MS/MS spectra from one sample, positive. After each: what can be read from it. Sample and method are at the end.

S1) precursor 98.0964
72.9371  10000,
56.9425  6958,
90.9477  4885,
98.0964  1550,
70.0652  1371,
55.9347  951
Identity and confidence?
Composition C6H12N+; not identified further. Some main peaks are unassigned, so the spectrum may be mixed. Observed at 2.1 min.

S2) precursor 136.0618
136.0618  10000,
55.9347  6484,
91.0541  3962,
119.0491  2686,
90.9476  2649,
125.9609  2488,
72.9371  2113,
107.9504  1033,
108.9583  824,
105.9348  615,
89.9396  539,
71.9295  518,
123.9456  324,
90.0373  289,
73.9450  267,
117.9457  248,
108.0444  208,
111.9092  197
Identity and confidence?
Reads as inorganic or metal-containing ion. Estimated probability 0.80. Observed at 2.1 min.

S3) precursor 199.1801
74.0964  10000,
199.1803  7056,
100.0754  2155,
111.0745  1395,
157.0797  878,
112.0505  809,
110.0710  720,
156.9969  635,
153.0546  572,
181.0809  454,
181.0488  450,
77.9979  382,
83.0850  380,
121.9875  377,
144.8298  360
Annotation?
Likely formula C11H22N2O ([M+H]+, ion C11H23N2O+). Class: Organic carbonic acids and derivatives. This scan alone may not settle the call. Estimated probability 0.91. Observed at 2.2 min.
Peak formulas, by exact mass: 74.0964 = C4H12N+; 100.0754 = C5H10NO+; 199.1803 = C11H23N2O+ precursor
Candidates for C11H22N2O [M+H]+, with the chance of each: 3-cyclohexyl-1,1-diethylurea, CCN(CC)C(=O)NC1CCCCC1 0.31; 3-(cyclopentylmethyl)-1,1-diethylurea, CCN(CC)C(=O)NCC1CCCC1 0.04; none of these 0.65

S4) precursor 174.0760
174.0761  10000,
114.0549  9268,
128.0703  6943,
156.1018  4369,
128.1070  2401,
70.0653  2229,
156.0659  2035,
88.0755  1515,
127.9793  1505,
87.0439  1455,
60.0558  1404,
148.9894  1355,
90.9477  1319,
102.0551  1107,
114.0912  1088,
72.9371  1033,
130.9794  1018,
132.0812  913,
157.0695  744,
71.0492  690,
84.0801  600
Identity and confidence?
Likely formula C7H11NO4 ([M+H]+, ion C7H12NO4+). Estimated probability 0.88. Observed at 2.2 min.
Peak formulas, by exact mass: 70.0653 = C4H8N+; 71.0492 = C4H7O+; 84.0801 = C5H10N+; 87.0439 = C4H7O2+; 88.0755 = C4H10NO+; 102.0551 = C4H8NO2+; 114.0549 = C5H8NO2+; 128.0703 = C6H10NO2+; 156.0659 = C7H10NO3+; 174.0761 = C7H12NO4+ precursor

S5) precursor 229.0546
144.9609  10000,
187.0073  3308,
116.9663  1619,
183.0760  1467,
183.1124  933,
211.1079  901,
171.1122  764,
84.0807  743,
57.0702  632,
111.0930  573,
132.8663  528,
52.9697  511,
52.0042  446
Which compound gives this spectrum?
Formula candidates: C12H15Cl2+ (39% of fragment height). Mass differences fit C3H6 to 187.0073. Small ions: 57.0702 C4H9+. Observed at 2.2 min.

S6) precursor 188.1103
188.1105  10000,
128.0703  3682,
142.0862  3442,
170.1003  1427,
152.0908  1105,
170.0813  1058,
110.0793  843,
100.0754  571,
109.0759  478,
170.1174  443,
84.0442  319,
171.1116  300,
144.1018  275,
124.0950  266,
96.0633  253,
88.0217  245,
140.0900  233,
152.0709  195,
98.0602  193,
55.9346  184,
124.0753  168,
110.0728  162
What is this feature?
Mass differences fit H2O to 170.1003. Small ions: 100.0754 C5H10NO+, 98.0602 C5H8NO+, 84.0442 C4H6NO+. Observed at 2.2 min.

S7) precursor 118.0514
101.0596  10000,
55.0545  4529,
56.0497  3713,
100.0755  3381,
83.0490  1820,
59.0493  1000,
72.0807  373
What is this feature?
Small ions: 59.0493 C3H7O+, 56.0497 C3H6N+, 55.0545 C4H7+. Observed at 2.2 min.

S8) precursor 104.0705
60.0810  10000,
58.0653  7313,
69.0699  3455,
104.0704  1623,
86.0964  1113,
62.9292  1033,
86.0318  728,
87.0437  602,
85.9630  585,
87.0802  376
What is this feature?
Likely formula C4H9NO2 ([M+H]+, ion C4H10NO2+). Estimated probability 0.71. Observed at 2.2 min.
Peak formulas, by exact mass: 58.0653 = C3H8N+; 60.0810 = C3H10N+; 87.0437 = C4H7O2+; 104.0704 = C4H10NO2+ precursor

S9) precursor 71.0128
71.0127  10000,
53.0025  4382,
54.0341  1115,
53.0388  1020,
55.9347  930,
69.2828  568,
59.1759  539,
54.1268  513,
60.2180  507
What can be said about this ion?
Composition C3H3O2+; not identified further. Another ion of the same compound would help confirm this. Observed at 2.2 min.

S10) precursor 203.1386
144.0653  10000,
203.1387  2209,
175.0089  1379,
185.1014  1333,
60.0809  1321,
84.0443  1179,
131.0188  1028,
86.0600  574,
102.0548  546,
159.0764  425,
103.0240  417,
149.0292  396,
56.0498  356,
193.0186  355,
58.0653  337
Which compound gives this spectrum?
Likely formula C9H19N2O3 ([M]+, ion C9H19N2O3+). Estimated probability 0.74. Observed at 2.2 min.
Peak formulas, by exact mass: 60.0809 = C3H10N+; 84.0443 = C4H6NO+; 86.0600 = C4H8NO+; 102.0548 = C4H8NO2+; 144.0653 = C6H10NO3+; 159.0764 = C6H11N2O3+; 203.1387 = C9H19N2O3+ precursor

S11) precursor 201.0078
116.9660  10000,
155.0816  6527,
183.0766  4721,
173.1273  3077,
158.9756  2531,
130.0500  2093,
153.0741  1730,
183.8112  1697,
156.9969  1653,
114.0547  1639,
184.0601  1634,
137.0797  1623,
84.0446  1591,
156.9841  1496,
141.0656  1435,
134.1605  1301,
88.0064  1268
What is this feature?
Small ions: 84.0446 C4H6NO+. Possible markers: 84.0446 (glutamate or glutamine fragment). Observed at 2.2 min.

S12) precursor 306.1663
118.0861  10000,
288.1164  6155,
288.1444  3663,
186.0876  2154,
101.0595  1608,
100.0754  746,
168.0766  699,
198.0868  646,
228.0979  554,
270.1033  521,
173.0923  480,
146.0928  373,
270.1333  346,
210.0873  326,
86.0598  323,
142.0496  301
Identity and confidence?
Small ions: 118.0861 C5H12NO2+, 101.0595 C5H9O2+, 100.0754 C5H10NO+. Observed at 2.3 min.

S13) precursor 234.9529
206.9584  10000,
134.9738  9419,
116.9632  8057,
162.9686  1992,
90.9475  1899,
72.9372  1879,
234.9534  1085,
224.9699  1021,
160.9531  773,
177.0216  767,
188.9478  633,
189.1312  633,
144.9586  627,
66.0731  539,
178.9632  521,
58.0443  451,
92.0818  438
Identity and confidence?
Reads as inorganic or metal-containing ion. Estimated probability 0.80. Observed at 2.3 min.

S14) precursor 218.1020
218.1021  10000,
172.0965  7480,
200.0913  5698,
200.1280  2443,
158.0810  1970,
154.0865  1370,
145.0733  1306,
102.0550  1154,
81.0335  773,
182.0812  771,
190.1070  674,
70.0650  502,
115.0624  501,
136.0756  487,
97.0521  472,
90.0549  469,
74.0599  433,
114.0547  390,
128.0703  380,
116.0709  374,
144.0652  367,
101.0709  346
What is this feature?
Likely formula C9H15NO5 ([M+H]+, ion C9H16NO5+). Estimated probability 0.71. Observed at 2.3 min.
Peak formulas, by exact mass: 70.0650 = C4H8N+; 74.0599 = C3H8NO+; 81.0335 = C5H5O+; 90.0549 = C3H8NO2+; 102.0550 = C4H8NO2+; 114.0547 = C5H8NO2+; 116.0709 = C5H10NO2+; 128.0703 = C6H10NO2+; 136.0756 = C8H10NO+; 144.0652 = C6H10NO3+; 154.0865 = C8H12NO2+; 158.0810 = C7H12NO3+; 172.0965 = C8H14NO3+; 182.0812 = C9H12NO3+; 190.1070 = C8H16NO4+; 200.0913 = C9H14NO4+; 218.1021 = C9H16NO5+ precursor
Candidates, with the chance of each: CC(C(=O)O)N1CC(O)C(O)C(O)C1CO as [M+H-H2O]+ 0.07; O=C(O)C1CCC(O)C2C(O)C(O)CN12 as [M+H]+ 0.06; none of these 0.87

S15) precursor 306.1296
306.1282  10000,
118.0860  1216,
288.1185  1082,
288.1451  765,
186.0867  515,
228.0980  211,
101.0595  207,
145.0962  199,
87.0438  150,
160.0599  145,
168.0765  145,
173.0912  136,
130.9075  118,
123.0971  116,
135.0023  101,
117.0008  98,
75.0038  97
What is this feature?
Likely formula C11H19N3O7 ([M+H]+, ion C11H20N3O7+). This scan alone may not settle the call. Estimated probability 0.86. Observed at 2.3 min.
Peak formulas, by exact mass: 87.0438 = C4H7O2+; 101.0595 = C5H9O2+; 118.0860 = C5H12NO2+; 145.0962 = C6H13N2O2+; 160.0599 = C6H10NO4+; 168.0765 = C7H10N3O2+; 173.0912 = C7H13N2O3+; 186.0867 = C7H12N3O3+; 228.0980 = C9H14N3O4+; 288.1185 = C11H18N3O6+; 306.1282 = C11H20N3O7+ precursor
Candidates for C11H19N3O7 [M+H]+, with the chance of each: Thr-Glu-Gly, CC(O)C(N)C(=O)NC(CCC(=O)O)C(=O)NCC(=O)O 0.32; none of these 0.68

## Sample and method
Organism or sample type: Homo sapiens
Material: stool
Extract: lyophilized
Method: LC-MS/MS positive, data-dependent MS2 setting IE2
Treatment: vegan diet
Title: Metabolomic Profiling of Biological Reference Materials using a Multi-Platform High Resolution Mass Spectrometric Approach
